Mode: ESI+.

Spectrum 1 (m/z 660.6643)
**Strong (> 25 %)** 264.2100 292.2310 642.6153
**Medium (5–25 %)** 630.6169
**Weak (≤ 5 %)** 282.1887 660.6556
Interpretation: Ion formula C44H86NO2+; adduct and structure open. A better scan would help confirm this. Some main peaks are unassigned, so the spectrum may be mixed. Retention time: 26.0 min.

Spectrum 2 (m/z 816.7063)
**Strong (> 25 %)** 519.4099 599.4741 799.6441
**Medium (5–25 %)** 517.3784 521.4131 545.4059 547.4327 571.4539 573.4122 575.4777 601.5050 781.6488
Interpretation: Ion formula C51H94NO6+; adduct and structure open. A better scan would help confirm this. Some main peaks are unassigned, so the spectrum may be mixed. Retention time: 26.2 min.

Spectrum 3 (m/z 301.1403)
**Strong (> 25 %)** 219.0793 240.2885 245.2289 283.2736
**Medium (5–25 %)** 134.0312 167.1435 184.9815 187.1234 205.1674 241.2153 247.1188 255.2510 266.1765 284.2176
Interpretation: Ion formula probably C16H22NaO4+. A better scan would help confirm this. Some main peaks are unassigned, so the spectrum may be mixed. Retention time: 26.2 min.

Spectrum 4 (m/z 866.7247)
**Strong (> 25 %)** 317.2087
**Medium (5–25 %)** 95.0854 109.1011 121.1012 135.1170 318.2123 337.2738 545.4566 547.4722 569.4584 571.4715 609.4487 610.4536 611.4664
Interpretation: Ion formula C55H96NO6+; adduct and structure open. Retention time: 26.2 min.

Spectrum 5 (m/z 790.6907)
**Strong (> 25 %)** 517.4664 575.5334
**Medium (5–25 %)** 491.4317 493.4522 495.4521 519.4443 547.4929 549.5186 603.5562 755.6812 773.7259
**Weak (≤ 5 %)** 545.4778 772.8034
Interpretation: Ion formula probably C49H92NO6+. Some main peaks are unassigned, so the spectrum may be mixed. Retention time: 26.3 min.

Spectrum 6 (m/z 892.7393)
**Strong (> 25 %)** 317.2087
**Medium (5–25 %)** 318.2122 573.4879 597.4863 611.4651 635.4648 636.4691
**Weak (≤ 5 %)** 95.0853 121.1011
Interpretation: Ion formula C57H98NO6+; adduct and structure open. Retention time: 26.3 min.

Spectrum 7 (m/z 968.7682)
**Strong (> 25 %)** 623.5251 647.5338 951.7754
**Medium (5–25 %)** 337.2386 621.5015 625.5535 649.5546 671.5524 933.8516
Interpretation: Ion formula probably C63H102NO6+. Retention time: 26.3 min.

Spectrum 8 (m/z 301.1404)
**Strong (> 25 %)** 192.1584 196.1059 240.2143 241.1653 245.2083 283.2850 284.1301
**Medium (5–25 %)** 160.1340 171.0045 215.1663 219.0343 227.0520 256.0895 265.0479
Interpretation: Ion formula probably C16H22NaO4+. A better scan would help confirm this. Some main peaks are unassigned, so the spectrum may be mixed. Retention time: 26.4 min.

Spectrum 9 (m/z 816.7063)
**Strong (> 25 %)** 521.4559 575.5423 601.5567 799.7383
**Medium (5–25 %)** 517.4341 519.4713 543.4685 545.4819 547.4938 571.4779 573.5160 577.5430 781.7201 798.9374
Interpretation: Ion formula C51H94NO6+; adduct and structure open. Retention time: 26.4 min.

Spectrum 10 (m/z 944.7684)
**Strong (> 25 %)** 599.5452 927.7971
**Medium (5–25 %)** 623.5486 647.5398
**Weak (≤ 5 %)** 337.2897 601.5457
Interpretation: Ion formula probably C61H102NO6+. Retention time: 26.5 min.

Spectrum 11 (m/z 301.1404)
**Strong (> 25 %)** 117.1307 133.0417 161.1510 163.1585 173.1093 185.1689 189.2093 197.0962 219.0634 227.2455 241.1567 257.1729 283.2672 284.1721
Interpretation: Ion formula probably C16H22NaO4+. A better scan would help confirm this. Some main peaks are unassigned, so the spectrum may be mixed. Retention time: 26.6 min.

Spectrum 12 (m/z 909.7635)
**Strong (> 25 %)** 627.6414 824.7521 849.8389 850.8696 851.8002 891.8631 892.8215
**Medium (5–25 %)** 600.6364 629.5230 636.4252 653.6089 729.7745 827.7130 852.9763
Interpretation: Ion formula probably C57H101N2O6+. This ion alone may not settle the call. Retention time: 26.6 min.

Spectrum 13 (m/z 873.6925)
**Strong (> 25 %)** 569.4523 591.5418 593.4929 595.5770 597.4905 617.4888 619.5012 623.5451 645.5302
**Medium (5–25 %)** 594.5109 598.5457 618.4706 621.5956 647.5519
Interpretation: Ion formula probably C55H94NaO6+. Retention time: 26.6 min.
Peak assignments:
  617.4888 = C40H66NaO3+
  595.5770 = C40H76NaO+
  593.4929 = C40H65O3+
  569.4523 = C35H62NaO4+

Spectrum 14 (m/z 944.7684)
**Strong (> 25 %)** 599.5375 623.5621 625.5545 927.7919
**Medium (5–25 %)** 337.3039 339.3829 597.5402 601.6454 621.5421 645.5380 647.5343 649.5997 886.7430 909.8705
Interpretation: C61H102NO6+; most likely C61H98O6 as [M+NH4]+. No structure assigned. Class: Glycerolipids. A better scan would help confirm this. Retention time: 26.6 min.
Peak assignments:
  625.5545 = C42H73O3+
  623.5621 = C39H75O5+
  599.5375 = C40H71O3+
  597.5402 = C44H69+

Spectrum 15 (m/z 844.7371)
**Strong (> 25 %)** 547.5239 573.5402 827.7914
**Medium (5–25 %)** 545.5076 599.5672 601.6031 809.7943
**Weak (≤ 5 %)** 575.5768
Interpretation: Ion formula probably C53H98NO6+. Some main peaks are unassigned, so the spectrum may be mixed. Retention time: 26.7 min.

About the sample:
Source: Homo sapiens
Acquired on: LTQ Velos ETD
Study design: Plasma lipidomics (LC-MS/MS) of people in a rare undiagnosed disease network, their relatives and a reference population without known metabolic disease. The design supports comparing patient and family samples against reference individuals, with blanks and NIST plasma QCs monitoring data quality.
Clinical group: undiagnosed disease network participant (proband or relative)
Method: LC-MS/MS lipidomics positive mode
Material: blood plasma
Project: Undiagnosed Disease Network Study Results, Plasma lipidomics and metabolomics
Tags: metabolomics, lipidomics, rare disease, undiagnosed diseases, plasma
